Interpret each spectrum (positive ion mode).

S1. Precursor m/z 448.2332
[261.1125, 19%] = C15H17O4+ loss of C9H17NO3
[221.1176, 35%] = C13H17O3+
[211.0968, 100%] = C11H15O4+
[193.0862, 42%] = C11H13O3+
[183.0655, 24%] = C9H11O4+
[181.0862, 32%] = C10H13O3+
[179.0706, 43%] = C10H11O3+
[165.0913, 42%] = C10H13O2+
[151.0755, 15%] = C9H11O2+
[147.0442, 17%] = C9H7O2+
Result: Likely formula C24H30O7 ([M+NH4]+, ion C24H34NO7+). Estimated probability 0.81. Retention time: 10.6 min.
Ranked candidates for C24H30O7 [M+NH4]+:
  C=CCc1cc(OC)c(OC(C)C(OC(C)=O)c2ccc(OC)c(OC)c2)c(OC)c1 (0.14)
  C=CCC12C=C(OC)C(OC(C)=O)C(OC)(C1=O)C(c1ccc(OC)c(OC)c1)C2C (0.03)
  none of these (0.83)

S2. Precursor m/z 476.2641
[339.1589, 14%]
[221.1178, 89%] = C13H17O3+
[211.0966, 100%] = C11H15O4+
[210.0891, 28%] = C11H14O4+•
[194.0931, 28%] = C11H14O3+•
[193.0860, 45%] = C11H13O3+
[189.0914, 16%] = C12H13O2+
[181.0862, 32%] = C10H13O3+
[179.0706, 26%] = C10H11O3+
[165.0912, 66%] = C10H13O2+
Result: Ion formula probably C26H38NO7+. Estimated probability 0.59. Retention time: 10.6 min.

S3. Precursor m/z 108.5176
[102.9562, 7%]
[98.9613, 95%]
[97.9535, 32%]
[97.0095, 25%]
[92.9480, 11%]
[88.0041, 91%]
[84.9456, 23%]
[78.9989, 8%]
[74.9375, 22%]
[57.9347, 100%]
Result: Likely inorganic or metal-containing ion. Estimated probability 0.80. Retention time: 10.8 min.

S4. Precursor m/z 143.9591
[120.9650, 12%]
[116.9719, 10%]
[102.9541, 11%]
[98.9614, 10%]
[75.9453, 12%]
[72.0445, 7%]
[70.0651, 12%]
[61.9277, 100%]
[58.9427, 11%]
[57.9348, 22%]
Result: Likely inorganic or metal-containing ion. Estimated probability 0.80. Retention time: 10.7 min.

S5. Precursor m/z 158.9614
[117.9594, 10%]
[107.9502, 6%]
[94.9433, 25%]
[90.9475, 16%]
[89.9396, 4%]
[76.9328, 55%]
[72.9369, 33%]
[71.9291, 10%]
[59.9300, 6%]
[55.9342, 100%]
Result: Likely inorganic or metal-containing ion. Estimated probability 0.80. Retention time: 10.7 min.

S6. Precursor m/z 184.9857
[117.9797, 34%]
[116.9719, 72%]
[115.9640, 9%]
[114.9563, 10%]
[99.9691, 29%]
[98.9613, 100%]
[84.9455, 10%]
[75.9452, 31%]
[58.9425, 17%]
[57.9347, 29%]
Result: Likely inorganic or metal-containing ion. Estimated probability 0.80. Retention time: 10.8 min.

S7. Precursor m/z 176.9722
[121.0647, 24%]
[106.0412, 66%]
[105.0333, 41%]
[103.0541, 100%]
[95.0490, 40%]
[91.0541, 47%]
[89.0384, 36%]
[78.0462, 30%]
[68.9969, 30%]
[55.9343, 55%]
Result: Likely inorganic or metal-containing ion. This scan alone may not settle the call. Estimated probability 0.78. Retention time: 10.8 min.

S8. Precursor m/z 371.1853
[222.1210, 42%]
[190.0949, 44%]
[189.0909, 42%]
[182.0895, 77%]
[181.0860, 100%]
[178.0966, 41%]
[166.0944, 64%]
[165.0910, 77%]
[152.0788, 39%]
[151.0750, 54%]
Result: The ion is C22H27O5+. Much of the strong signal is not assigned to this ion. Retention time: 10.5 min.

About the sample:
Species: Piper
Instrument: Orbitrap ID-X
Preparation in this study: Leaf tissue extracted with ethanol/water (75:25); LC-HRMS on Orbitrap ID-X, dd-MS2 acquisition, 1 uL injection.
Material: leaf
Extract: ethanol/water 75:25
Method: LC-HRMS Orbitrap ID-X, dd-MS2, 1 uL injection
Dataset: Piper Plants LC-HRMS Screening
